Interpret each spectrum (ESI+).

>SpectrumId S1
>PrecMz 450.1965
288.058|999
133.049|554 <C5H9O4+>
115.039|491 <C5H7O3+>
287.055|386
97.029|171 <C5H5O2+>
87.044|133 <C4H7O2+>
150.076|127 <C5H12NO4+>
145.065|121 <C10H9O+>
121.065|121 <C8H9O+>
145.050|109 <C6H9O4+>
217.086|98 <C13H13O3+>
163.075|88 <C10H11O2+>
85.029|78 <C4H5O2+>
205.086|75 <C12H13O3+>
$$$$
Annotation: The ion is C19H32NO11+. Class: Phenols. Estimated probability 1.00. tR 3.3 min.

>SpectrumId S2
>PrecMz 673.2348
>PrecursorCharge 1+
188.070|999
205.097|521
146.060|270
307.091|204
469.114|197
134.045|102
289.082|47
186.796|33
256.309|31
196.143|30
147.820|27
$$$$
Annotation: Tentative composition C30H41O17+. Another ion of the same compound would help confirm this. Much of the strong signal is not assigned to this ion. tR 3.3 min.

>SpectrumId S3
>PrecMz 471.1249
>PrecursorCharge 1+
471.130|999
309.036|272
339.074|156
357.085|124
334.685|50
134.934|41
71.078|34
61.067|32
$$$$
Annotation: Tentative formulas, best first: C19H23N2O12+ (score 0.12, explains 62%). tR 3.3 min.

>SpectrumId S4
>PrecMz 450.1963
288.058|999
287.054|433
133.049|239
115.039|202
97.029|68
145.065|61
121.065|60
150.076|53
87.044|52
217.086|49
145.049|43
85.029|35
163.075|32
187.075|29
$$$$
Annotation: The ion is C19H32NO11+. tR 3.3 min.

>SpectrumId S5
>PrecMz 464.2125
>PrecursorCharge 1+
85.029|999 <C4H5O2+>
129.055|821 <C6H9O3+>
71.050|443 <C4H7O+>
147.065|298 <C6H11O4+>
302.073|204
164.092|115 <C6H14NO4+>
121.065|95 <C8H9O+>
145.049|93 <C6H9O4+>
127.039|92 <C6H7O3+>
205.085|73 <C12H13O3+>
111.044|72 <C6H7O2+>
187.075|69 <C12H11O2+>
57.034|58 <C3H5O+>
163.076|53 <C10H11O2+>
$$$$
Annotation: Tentatively CC1OC(OCC2OC(OCCc3ccc(O)cc3)C(O)C(O)C2O)C(O)C(O)C1O or a related isomer (C20H30O11, [M+NH4]+). Class: Organooxygen compounds. Estimated probability 0.51. tR 3.4 min.
Candidates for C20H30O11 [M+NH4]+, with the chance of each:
- crosatoside B, CC1OC(OC2C(OCCc3ccc(O)cc3)OC(CO)C(O)C2O)C(O)C(O)C1O 8%
- CC1OC(OCC2OC(Oc3ccc(CCO)cc3)C(O)C(O)C2O)C(O)C(O)C1O 7%
- CC1OC(OCC2OC(OCCc3ccc(O)cc3)C(O)C(O)C2O)C(O)C(O)C1O 5%
- something else 80%

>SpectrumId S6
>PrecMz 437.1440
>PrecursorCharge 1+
139.039|999 <C7H7O3+>
149.060|234 <C9H9O2+>
107.049|211 <C7H7O+>
85.029|200 <C4H5O2+>
337.415|190
275.091|164 <C15H15O5+>
369.114|77
249.075|73 <C13H13O5+>
169.113|71
169.132|64
$$$$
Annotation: Likely OCC1OC(Oc2cc(O)c3c(c2)OC(c2ccc(O)cc2)C(O)C3)C(O)C(O)C1O or a close isomer (C21H24O10, [M+H]+). Class: Flavonoids. Estimated probability 0.88. tR 3.5 min.
Candidates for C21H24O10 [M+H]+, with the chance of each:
- OCC1OC(Oc2cc(O)c3c(c2)OC(c2ccc(O)cc2)C(O)C3)C(O)C(O)C1O 36%
- epiafzelechin 3-o-beta-d-allopyranoside, OCC1OC(OC2Cc3c(O)cc(O)cc3OC2c2ccc(O)cc2)C(O)C(O)C1O 7%
- OCC1OC(Oc2cc(O)cc3c2CC(O)C(c2ccc(O)cc2)O3)C(O)C(O)C1O 4%
- OCC1OC(Oc2ccc(C3Oc4cc(O)cc(O)c4CC3O)cc2)C(O)C(O)C1O 4%
- something else 49%

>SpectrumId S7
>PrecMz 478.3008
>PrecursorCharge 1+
478.301|999 <C23H44NO9+ (precursor)>
316.247|784 <C17H34NO4+>
298.237|730 <C17H32NO3+>
280.226|391
337.410|143
460.292|108 <C23H42NO8+>
167.070|73 <C9H11O3+>
312.893|67
195.089|67
148.881|57
82.871|52
$$$$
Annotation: Tentative composition C23H44NO9+. Estimated probability 0.84. tR 3.6 min.

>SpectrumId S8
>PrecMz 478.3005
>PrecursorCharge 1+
298.237|999 <C17H32NO3+>
478.300|952 <C23H44NO9+ (precursor)>
316.248|887 <C17H34NO4+>
280.227|363 <C17H30NO2+>
329.015|75
382.102|71
323.690|67
99.060|57
119.022|56
82.867|52
57.976|49
77.073|46
$$$$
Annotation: Tentative composition C23H44NO9+. Estimated probability 0.84. tR 3.6 min.

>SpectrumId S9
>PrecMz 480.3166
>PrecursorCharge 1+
318.263|999 <C17H36NO4+>
480.316|924 <C23H46NO9+ (precursor)>
300.253|493 <C17H34NO3+>
337.402|88
282.244|85 <C17H32NO2+>
85.029|41 <C4H5O2+>
474.865|41
52.078|35
50.035|28
$$$$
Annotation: Likely formula C23H45NO9 ([M+H]+, ion C23H46NO9+). Class: Fatty Acyls. Estimated probability 0.88. tR 3.7 min.

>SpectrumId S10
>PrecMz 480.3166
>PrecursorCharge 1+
318.263|999 <C17H36NO4+>
480.317|817 <C23H46NO9+ (precursor)>
300.253|703 <C17H34NO3+>
121.065|421 <C8H9O+>
282.243|148 <C17H32NO2+>
337.416|62
465.509|55
85.029|53 <C4H5O2+>
232.071|52
145.049|50 <C6H9O4+>
337.295|45
66.002|38
$$$$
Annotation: Likely formula C23H45NO9 ([M+H]+, ion C23H46NO9+). Class: Fatty Acyls. Estimated probability 0.85. tR 3.8 min.

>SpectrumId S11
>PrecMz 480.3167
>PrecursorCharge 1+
318.264|999 <C17H36NO4+>
480.316|792 <C23H46NO9+ (precursor)>
300.253|516 <C17H34NO3+>
121.065|494 <C8H9O+>
282.243|193 <C17H32NO2+>
145.939|45
346.939|44
181.106|44
82.012|43
85.029|42 <C4H5O2+>
$$$$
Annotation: Likely formula C23H45NO9 ([M+H]+, ion C23H46NO9+). Class: Fatty Acyls. Estimated probability 0.85. tR 3.8 min.

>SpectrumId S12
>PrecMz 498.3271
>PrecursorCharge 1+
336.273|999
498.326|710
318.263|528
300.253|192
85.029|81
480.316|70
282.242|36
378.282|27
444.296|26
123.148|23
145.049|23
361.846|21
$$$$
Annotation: Likely formula C23H47NO10 ([M+H]+, ion C23H48NO10+). tR 3.8 min.

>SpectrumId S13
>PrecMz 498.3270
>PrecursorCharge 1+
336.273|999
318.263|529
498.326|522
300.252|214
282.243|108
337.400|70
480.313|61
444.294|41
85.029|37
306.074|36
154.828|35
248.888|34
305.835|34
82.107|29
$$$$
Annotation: Likely formula C23H47NO10 ([M+H]+, ion C23H48NO10+). tR 3.9 min.

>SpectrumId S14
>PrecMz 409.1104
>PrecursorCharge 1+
409.110|999 <C17H22NaO10+ (precursor)>
185.042|703 <C6H10NaO5+>
247.057|353 <C11H12NaO5+>
203.052|29 <C6H12NaO6+>
283.060|24
310.833|18
$$$$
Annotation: Tentative composition C17H22NaO10+. Estimated probability 0.78. tR 3.9 min.

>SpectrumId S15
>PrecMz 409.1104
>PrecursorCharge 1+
409.110|999 <C17H22NaO10+ (precursor)>
185.042|646 <C6H10NaO5+>
247.057|372 <C11H12NaO5+>
283.060|40 <C16H11O5+>
339.062|25
268.132|23
134.082|20
203.053|19
148.120|19
72.915|16
$$$$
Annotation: Tentatively Sinapoylhexoside, COc1cc(C=CC(=O)OC2OC(CO)C(O)C(O)C2O)cc(OC)c1O or a related isomer (C17H22O10, [M+Na]+). Estimated probability 0.64. tR 3.9 min.
Candidates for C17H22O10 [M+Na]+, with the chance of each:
- Sinapoylhexoside, COc1cc(C=CC(=O)OC2OC(CO)C(O)C(O)C2O)cc(OC)c1O 12%
- Sinapic acid O-glucoside, COc1cc(C=CC(=O)O)cc(OC)c1OC1OC(CO)C(O)C(O)C1O 7%
- something else 81%

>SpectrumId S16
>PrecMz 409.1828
409.183|999 <C19H30NaO8+ (precursor)>
365.120|116 <C16H22NaO8+>
247.057|108 <C11H12NaO5+>
185.041|18 <C6H10NaO5+>
264.831|15
321.077|14
177.058|11
70.991|11
$$$$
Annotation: Tentative composition C19H30NaO8+. Estimated probability 0.78. tR 3.9 min.

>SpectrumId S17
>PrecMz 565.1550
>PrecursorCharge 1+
379.081|999
397.091|716 <C21H17O8+>
409.091|525
511.122|474 <C26H23O11+>
451.102|440 <C24H19O9+>
469.112|423 <C24H21O10+>
325.070|420 <C18H13O6+>
427.102|402 <C22H19O9+>
493.112|387 <C26H21O10+>
529.134|382 <C26H25O12+>
457.111|309
391.079|305
337.071|294 <C19H13O6+>
433.091|293 <C24H17O8+>
$$$$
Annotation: The ion is C26H29O14+. Class: Flavonoids. Estimated probability 1.00. tR 4.0 min.

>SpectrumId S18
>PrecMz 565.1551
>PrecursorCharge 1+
379.081|999
409.091|841
427.103|674 <C22H19O9+>
511.124|665 <C26H23O11+>
397.093|591 <C21H17O8+>
391.080|519
325.070|456 <C18H13O6+>
481.111|407
337.069|356
451.101|350 <C24H19O9+>
529.133|331 <C26H25O12+>
349.070|319
433.091|279 <C24H17O8+>
469.113|266 <C24H21O10+>
$$$$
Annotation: The ion is C26H29O14+. Class: Flavonoids. Estimated probability 1.00. tR 4.1 min.

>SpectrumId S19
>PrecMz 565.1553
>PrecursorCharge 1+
379.081|999
397.091|785 <C21H17O8+>
409.091|510
469.112|451 <C24H21O10+>
325.070|397 <C18H13O6+>
511.123|397 <C26H23O11+>
451.102|395 <C24H19O9+>
427.102|360 <C22H19O9+>
529.134|346 <C26H25O12+>
493.112|334 <C26H21O10+>
337.070|316 <C19H13O6+>
433.091|305 <C24H17O8+>
457.112|298
481.112|291 <C25H21O10+>
$$$$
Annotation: The ion is C26H29O14+. Class: Flavonoids. Estimated probability 1.00. tR 4.1 min.

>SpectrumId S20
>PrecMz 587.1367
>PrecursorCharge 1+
587.136|999 <C26H28NaO14+ (precursor)>
569.126|884 <C26H26NaO13+>
497.104|235
467.095|225 <C22H20NaO10+>
551.116|208
509.106|193 <C24H22NaO11+>
479.093|186
449.085|88 <C22H18NaO9+>
437.086|78
468.948|66
306.047|65
555.170|58
380.181|55
167.996|53
$$$$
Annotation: [M+Na]+ of C26H28O14; best candidate, uncertain: Schaftoside, O=c1cc(-c2ccc(O)cc2)oc2c(C3OCC(O)C(O)C3O)c(O)c(C3OC(CO)C(O)C(O)C3O)c(O)c12. Class: Flavonoids. Estimated probability 0.60. tR 4.1 min.
Candidates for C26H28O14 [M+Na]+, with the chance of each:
- Schaftoside, O=c1cc(-c2ccc(O)cc2)oc2c(C3OCC(O)C(O)C3O)c(O)c(C3OC(CO)C(O)C(O)C3O)c(O)c12 60%
- Isoschaftoside, O=c1cc(-c2ccc(O)cc2)oc2c(C3OC(CO)C(O)C(O)C3O)c(O)c(C3OCC(O)C(O)C3O)c(O)c12 11%
- COc1ccc(-c2cc(=O)c3c(O)c(C4OCC(O)C(O)C4O)c(O)c(C4OCC(O)C(O)C4O)c3o2)cc1O 3%
- something else 26%

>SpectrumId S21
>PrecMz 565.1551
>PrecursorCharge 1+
379.081|999
397.091|891 <C21H17O8+>
409.091|609
325.070|541 <C18H13O6+>
427.102|494 <C22H19O9+>
469.113|422 <C24H21O10+>
511.123|419 <C26H23O11+>
451.101|408 <C24H19O9+>
529.134|400 <C26H25O12+>
337.070|372 <C19H13O6+>
493.113|367 <C26H21O10+>
457.113|350 <C23H21O10+>
391.079|320
445.111|314
$$$$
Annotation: The ion is C26H29O14+. Class: Flavonoids. Estimated probability 1.00. tR 4.1 min.

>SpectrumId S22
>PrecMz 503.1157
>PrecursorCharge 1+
503.115|999 <C22H24NaO12+ (precursor)>
341.062|410 <C16H14NaO7+>
185.042|168 <C6H10NaO5+>
323.051|112
485.102|72
337.393|61
89.060|44 <C4H9O2+>
95.048|24
73.060|22
$$$$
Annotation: Likely formula C22H24O12 ([M+Na]+, ion C22H24NaO12+). Estimated probability 0.89. tR 4.1 min.

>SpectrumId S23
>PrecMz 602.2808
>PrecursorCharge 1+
167.070|999 <C9H11O3+>
405.190|365 <C22H29O7+>
193.086|316 <C11H13O3+>
163.075|244 <C10H11O2+>
355.153|240
387.178|160
181.086|81 <C10H13O3+>
233.117|72 <C14H17O3+>
237.111|67 <C13H17O4+>
323.127|67
177.091|64 <C11H13O2+>
151.075|58 <C9H11O2+>
179.070|51 <C10H11O3+>
337.412|46
$$$$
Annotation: Tentatively COc1cc(CC(CO)C(COC2OC(CO)C(O)C(O)C2O)Cc2cc(OC)c(O)c(OC)c2)cc(OC)c1O or a related isomer (C28H40O13, [M+NH4]+). Class: Lignan glycosides. Estimated probability 0.51. tR 4.1 min.
Candidates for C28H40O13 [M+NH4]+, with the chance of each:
- COc1cc(CC(CO)C(COC2OC(CO)C(O)C(O)C2O)Cc2cc(OC)c(O)c(OC)c2)cc(OC)c1O 23%
- COCC(Cc1cc(OC)c(O)c(OC)c1)C(COC1OC(CO)C(O)C(O)C1O)Cc1cc(O)c(O)c(OC)c1 4%
- COc1cc(CC(CO)C(CO)Cc2cc(OC)c(OC3OC(CO)C(O)C(O)C3O)c(OC)c2)cc(OC)c1O 3%
- something else 70%

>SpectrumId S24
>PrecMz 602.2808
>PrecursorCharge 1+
167.070|999 <C9H11O3+>
193.085|353 <C11H13O3+>
405.191|262 <C22H29O7+>
355.153|239
163.075|205 <C10H11O2+>
387.179|115
337.401|111
237.112|71 <C13H17O4+>
179.070|68 <C10H11O3+>
233.118|66 <C14H17O3+>
147.043|47
251.126|45
147.186|43
143.024|40
$$$$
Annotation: Tentatively COc1cc(CC(CO)C(COC2OC(CO)C(O)C(O)C2O)Cc2cc(OC)c(O)c(OC)c2)cc(OC)c1O or a related isomer (C28H40O13, [M+NH4]+). Estimated probability 0.51. tR 4.2 min.
Candidates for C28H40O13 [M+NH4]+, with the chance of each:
- COc1cc(CC(CO)C(COC2OC(CO)C(O)C(O)C2O)Cc2cc(OC)c(O)c(OC)c2)cc(OC)c1O 23%
- COCC(Cc1cc(OC)c(O)c(OC)c1)C(COC1OC(CO)C(O)C(O)C1O)Cc1cc(O)c(O)c(OC)c1 4%
- COc1cc(CC(CO)C(CO)Cc2cc(OC)c(OC3OC(CO)C(O)C(O)C3O)c(OC)c2)cc(OC)c1O 3%
- something else 70%

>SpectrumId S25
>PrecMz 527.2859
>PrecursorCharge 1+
291.170|999 <C16H23N2O3+>
527.287|712 <C28H39N4O6+ (precursor)>
220.096|653 <C12H14NO3+>
129.139|111 <C7H17N2+>
163.040|63 <C9H7O3+>
365.255|56 <C19H33N4O3+>
219.114|44 <C12H15N2O2+>
212.933|29
51.999|21
$$$$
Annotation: [M+H]+ of C28H38N4O6; best candidate, uncertain: O=C(C=Cc1ccc(O)c(O)c1)NCCCNCCCCNCCCNC(=O)C=Cc1ccc(O)c(O)c1. Class: Cinnamic acids and derivatives. Estimated probability 0.62. tR 4.3 min.
Candidates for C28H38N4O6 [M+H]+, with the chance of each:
- O=C(C=Cc1ccc(O)c(O)c1)NCCCNCCCCNCCCNC(=O)C=Cc1ccc(O)c(O)c1 62%
- NCCCNCCCCN(CCCNC(=O)C=Cc1ccc(O)c(O)c1)C(=O)C=Cc1ccc(O)c(O)c1 4%
- NCCCN(CCCCN(CCCN)C(=O)C=Cc1ccc(O)c(O)c1)C(=O)C=Cc1ccc(O)c(O)c1 4%
- something else 30%

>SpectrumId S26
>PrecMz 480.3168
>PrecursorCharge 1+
318.263|999 <C17H36NO4+>
480.316|482 <C23H46NO9+ (precursor)>
300.253|410 <C17H34NO3+>
282.243|214 <C17H32NO2+>
85.029|98 <C4H5O2+>
337.413|82
264.231|80
102.055|61 <C4H8NO2+>
337.376|58
240.233|38
104.961|35
69.034|32
69.024|31
$$$$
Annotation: Likely formula C23H45NO9 ([M+H]+, ion C23H46NO9+). Class: Fatty Acyls. Estimated probability 0.87. tR 4.4 min.

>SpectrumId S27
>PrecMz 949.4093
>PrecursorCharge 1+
269.189|999 <C19H25O+>
85.029|480 <C4H5O2+>
287.200|461 <C19H27O2+>
251.179|338 <C19H23+>
129.055|234 <C6H9O3+>
707.399|154
71.050|153 <C4H7O+>
411.289|128 <C27H39O3+>
147.065|100 <C6H11O4+>
419.242|99 <C24H35O6+>
393.278|99 <C27H37O2+>
367.157|93 <C19H27O5S+>
565.300|90 <C30H45O10+>
869.451|87 <C44H69O17+>
$$$$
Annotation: Tentative composition C44H69O20S+. Estimated probability 0.68. tR 4.4 min.

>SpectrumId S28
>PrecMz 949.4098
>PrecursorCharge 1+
269.190|999 <C19H25O+>
287.200|470 <C19H27O2+>
85.029|444 <C4H5O2+>
251.179|311 <C19H23+>
129.055|233 <C6H9O3+>
707.399|172
71.050|151 <C4H7O+>
411.288|133 <C27H39O3+>
419.242|128 <C24H35O6+>
869.450|107
147.065|107 <C6H11O4+>
367.157|104 <C19H27O5S+>
393.278|95 <C27H37O2+>
565.299|92 <C30H45O10+>
$$$$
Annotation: Tentative composition C44H69O20S+. Estimated probability 0.68. tR 4.4 min.

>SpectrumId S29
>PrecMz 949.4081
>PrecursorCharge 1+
269.190|999 <C19H25O+>
85.029|504 <C4H5O2+>
287.200|495 <C19H27O2+>
251.179|345 <C19H23+>
129.055|270 <C6H9O3+>
411.288|170
71.050|163 <C4H7O+>
707.399|160
419.243|136 <C24H35O6+>
869.448|131
393.277|125
367.156|100
147.065|94 <C6H11O4+>
565.299|92
$$$$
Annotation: Tentative composition C44H69O20S+. Estimated probability 0.68. tR 4.5 min.

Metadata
Organism or sample type: Ruscus aculeatus
Instrument: Orbitrap Fusion
Study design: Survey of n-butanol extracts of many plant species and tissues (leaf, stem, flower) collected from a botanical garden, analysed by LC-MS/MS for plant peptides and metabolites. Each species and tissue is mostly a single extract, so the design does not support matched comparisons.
Material: flower
Setting: botanical garden, adult live plants
Dataset: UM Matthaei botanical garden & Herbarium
Tags: Plant peptides
Repository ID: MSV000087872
